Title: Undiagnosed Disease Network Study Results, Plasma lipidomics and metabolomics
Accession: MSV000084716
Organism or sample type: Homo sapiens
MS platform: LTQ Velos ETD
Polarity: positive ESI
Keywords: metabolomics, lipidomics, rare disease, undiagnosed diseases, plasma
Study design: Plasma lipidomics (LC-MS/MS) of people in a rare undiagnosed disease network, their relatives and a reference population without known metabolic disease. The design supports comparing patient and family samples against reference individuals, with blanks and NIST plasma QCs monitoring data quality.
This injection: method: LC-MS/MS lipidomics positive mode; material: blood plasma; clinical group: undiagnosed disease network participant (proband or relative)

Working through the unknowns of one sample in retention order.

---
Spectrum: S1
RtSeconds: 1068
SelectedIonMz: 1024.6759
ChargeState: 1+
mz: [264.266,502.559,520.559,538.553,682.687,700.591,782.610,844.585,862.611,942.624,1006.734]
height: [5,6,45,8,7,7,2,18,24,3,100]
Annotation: Best ion formula, uncertain: C52H98NO18+. This scan alone may not settle the call. Much of the strong signal is not assigned to this ion.

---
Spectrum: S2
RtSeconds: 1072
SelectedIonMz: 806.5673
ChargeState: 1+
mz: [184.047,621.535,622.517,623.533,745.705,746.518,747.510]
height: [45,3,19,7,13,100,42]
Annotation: Best ion formula, uncertain: C46H81NO8P+. This scan alone may not settle the call.

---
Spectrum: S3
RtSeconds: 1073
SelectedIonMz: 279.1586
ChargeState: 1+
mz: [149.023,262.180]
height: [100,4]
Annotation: C16H23O4+; most likely C16H22O4 as [M+H]+. No structure assigned. (p = 0.88).
Peak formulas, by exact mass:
149.023 = C8H5O3+
Candidates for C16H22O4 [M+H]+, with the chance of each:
Diisobutyl phthalate, CC(C)COC(=O)c1ccccc1C(=O)OCC(C)C (29%)
Dibutyl phthalate, CCCCOC(=O)c1ccccc1C(=O)OCCCC (6%)
Octyl hydrogen phthalate, CCCCCCCCOC(=O)c1ccccc1C(=O)O (5%)
something else (60%)

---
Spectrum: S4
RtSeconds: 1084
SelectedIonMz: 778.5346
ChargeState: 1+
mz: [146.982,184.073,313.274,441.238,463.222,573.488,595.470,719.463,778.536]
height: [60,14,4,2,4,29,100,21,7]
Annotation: Best ion formula, uncertain: C42H78NNaO8P+. (p = 0.51).
Peak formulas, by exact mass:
778.536 = precursor
719.463 = C39H69NaO8P+
573.488 = C37H65O4+
463.222 = C23H37NaO6P+
146.982 = C2H5NaO4P+

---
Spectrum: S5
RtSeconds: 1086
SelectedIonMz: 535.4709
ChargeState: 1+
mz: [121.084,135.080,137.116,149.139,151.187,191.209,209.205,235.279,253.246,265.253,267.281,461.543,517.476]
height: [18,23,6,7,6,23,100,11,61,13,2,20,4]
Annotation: Ion formula C34H63O4+; adduct and structure open. This scan alone may not settle the call.

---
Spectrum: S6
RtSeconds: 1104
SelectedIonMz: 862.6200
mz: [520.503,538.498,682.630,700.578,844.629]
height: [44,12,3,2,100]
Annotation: Best ion formula, uncertain: C46H88NO13+. This scan alone may not settle the call. Much of the strong signal is not assigned to this ion.

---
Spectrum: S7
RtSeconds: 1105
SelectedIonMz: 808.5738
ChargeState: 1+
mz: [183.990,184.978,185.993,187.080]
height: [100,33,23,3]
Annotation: Best ion formula, uncertain: C46H81NO8P+. What was isolated is the M+2 isotope of that ion.

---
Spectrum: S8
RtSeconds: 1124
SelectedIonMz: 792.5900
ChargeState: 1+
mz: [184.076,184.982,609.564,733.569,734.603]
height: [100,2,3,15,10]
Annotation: Likely the lipid PC O-38:6 (C46H82NO7P, [M+H]+). (p = 0.81).
Peak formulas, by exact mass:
184.076 = C12H10NO+

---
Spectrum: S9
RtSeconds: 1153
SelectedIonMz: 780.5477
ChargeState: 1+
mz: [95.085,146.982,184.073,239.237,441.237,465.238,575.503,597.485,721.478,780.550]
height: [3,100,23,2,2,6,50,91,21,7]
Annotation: C42H80NNaO8P+; most likely C42H80NO8P as [M+Na]+. No structure assigned. (p = 0.83).
Peak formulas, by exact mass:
780.550 = precursor
721.478 = C39H71NaO8P+
465.238 = C23H39NaO6P+
146.982 = C2H5NaO4P+

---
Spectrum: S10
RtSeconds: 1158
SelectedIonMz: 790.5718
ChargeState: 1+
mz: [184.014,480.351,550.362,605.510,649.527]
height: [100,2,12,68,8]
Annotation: Best ion formula, uncertain: C46H81NO7P+. This scan alone may not settle the call. (p = 0.73).
Peak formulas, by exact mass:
605.510 = C45H65+

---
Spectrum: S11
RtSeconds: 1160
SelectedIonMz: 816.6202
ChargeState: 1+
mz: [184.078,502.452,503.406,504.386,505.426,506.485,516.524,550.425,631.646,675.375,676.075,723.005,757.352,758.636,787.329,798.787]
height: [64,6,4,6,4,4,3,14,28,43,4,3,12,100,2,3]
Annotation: Best ion formula, uncertain: C44H87N3O8P+. Another ion of the same compound would help confirm this.

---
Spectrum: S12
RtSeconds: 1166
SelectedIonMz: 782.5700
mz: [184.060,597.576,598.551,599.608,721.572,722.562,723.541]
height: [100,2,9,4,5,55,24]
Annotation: Likely the lipid PC 36:4 (C44H80NO8P, [M+H]+). (p = 0.81).
Peak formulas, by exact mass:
722.562 = C43H79O6P+•
184.060 = C8H10NO4+

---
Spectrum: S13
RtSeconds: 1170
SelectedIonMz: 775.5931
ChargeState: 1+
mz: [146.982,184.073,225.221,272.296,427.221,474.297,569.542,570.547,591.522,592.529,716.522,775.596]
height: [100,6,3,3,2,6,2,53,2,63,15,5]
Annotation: Best ion formula, uncertain: C42H84N2O8P+. This scan alone may not settle the call. (p = 0.70).
Peak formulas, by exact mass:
775.596 = precursor
716.522 = C39H75NO8P+
592.529 = C37H70NO4+
570.547 = C35H72NO4+
474.297 = C24H45NO6P+
184.073 = C5H15NO4P+

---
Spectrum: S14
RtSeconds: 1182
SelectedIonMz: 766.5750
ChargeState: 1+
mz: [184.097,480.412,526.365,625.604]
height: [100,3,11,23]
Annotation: Best ion formula, uncertain: C44H81NO7P+. Class: Glycerophospholipids. This scan alone may not settle the call. (p = 0.84).
Peak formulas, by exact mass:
526.365 = C29H53NO5P+
184.097 = C9H14NO3+

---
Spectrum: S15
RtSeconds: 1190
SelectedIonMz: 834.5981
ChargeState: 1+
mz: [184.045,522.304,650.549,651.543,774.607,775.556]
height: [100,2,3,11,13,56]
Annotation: Best ion formula, uncertain: C48H85NO8P+. This scan alone may not settle the call.
